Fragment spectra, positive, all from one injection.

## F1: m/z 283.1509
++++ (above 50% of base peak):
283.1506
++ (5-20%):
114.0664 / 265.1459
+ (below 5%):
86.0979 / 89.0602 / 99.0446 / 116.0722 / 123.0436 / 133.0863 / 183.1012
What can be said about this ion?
By mass alone: 99.0446 C5H7O2+, 89.0602 C4H9O2+. Commonly read as 89.0602 (polyethylene glycol unit), though other structures fit. It comes off at 1.8 min.

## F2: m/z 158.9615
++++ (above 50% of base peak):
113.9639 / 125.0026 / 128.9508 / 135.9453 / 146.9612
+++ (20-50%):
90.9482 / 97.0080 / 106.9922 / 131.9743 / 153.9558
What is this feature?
Reads as inorganic or metal-containing ion. It comes off at 1.8 min.

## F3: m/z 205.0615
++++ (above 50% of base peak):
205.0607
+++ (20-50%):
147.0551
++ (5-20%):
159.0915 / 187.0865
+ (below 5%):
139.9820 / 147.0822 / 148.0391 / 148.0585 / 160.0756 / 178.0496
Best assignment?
Unassigned. It comes off at 1.8 min.

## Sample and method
Organism listed for the study: Homo sapiens
Instrument: Q Exactive
Preparation in this study: Soil swab extracts analysed by LC-MS/MS on a Q Exactive; injection blanks and an extraction blank included.
Sample: time: 10 days since placement; setting: pine forest; treatment: corpse decomposition; material: soil beneath corpse left hip; health: post rupture
Dataset: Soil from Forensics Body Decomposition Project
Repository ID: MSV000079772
